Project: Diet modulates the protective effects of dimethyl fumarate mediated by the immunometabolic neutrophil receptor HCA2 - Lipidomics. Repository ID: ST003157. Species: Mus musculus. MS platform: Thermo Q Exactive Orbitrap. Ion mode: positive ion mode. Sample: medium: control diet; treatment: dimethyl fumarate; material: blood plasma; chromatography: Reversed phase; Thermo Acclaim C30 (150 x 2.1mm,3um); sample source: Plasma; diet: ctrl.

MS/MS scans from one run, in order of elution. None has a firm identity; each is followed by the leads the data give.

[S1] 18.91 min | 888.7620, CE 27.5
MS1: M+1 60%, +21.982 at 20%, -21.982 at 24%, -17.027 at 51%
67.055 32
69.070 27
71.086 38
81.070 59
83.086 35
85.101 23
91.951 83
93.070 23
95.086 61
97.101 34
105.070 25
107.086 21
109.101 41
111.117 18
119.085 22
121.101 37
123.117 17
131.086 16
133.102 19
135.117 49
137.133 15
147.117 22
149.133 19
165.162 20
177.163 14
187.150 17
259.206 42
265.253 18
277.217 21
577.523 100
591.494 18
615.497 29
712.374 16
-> By mass alone: 149.133 C11H17+, 135.117 C10H15+, 133.102 C10H13+, 131.086 C10H11+, 123.117 C9H15+, 121.101 C9H13+, 111.117 C8H15+, 109.101 C8H13+, 107.086 C8H11+, 105.070 C8H9+, 97.101 C7H13+, 95.086 C7H11+, 93.070 C7H9+, 85.101 C6H13+, 83.086 C6H11+, 81.070 C6H9+, 71.086 C5H11+, 69.070 C5H9+, 67.055 C5H7+.

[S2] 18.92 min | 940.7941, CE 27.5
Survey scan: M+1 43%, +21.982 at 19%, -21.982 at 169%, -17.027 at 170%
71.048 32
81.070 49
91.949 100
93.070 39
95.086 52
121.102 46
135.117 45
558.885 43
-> Tentative composition C57H107NNaO7+. Another ion of the same compound would help confirm this.
Peak formulas, by exact mass: m/z 71.048 C4H7O+; m/z 81.070 C6H9+; m/z 93.070 C7H9+; m/z 95.086 C7H11+; m/z 121.102 C9H13+; m/z 135.117 C10H15+

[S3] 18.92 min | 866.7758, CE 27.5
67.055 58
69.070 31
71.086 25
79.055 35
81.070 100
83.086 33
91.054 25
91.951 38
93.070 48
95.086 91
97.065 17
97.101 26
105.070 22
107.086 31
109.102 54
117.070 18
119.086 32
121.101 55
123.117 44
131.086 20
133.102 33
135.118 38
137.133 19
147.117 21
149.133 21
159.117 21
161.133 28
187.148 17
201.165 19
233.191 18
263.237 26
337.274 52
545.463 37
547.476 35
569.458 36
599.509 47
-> Tentative composition C53H104NO7+. This spectrum alone may not be enough to confirm it. The spectrum may be mixed.
Peak formulas, by exact mass: m/z 67.055 C5H7+; m/z 69.070 C5H9+; m/z 71.086 C5H11+; m/z 79.055 C6H7+; m/z 81.070 C6H9+; m/z 83.086 C6H11+; m/z 91.054 C7H7+; m/z 93.070 C7H9+; m/z 95.086 C7H11+; m/z 97.065 C6H9O+; m/z 97.101 C7H13+; m/z 105.070 C8H9+; m/z 107.086 C8H11+; m/z 109.102 C8H13+; m/z 117.070 C9H9+; m/z 119.086 C9H11+; m/z 121.101 C9H13+; m/z 123.117 C9H15+; m/z 131.086 C10H11+; m/z 133.102 C10H13+; m/z 135.118 C10H15+; m/z 137.133 C10H17+; m/z 147.117 C11H15+; m/z 149.133 C11H17+; m/z 159.117 C12H15+; m/z 161.133 C12H17+; m/z 187.148 C14H19+; m/z 201.165 C15H21+; m/z 233.191 C16H25O+; m/z 263.237 C18H31O+; m/z 337.274 C21H37O3+
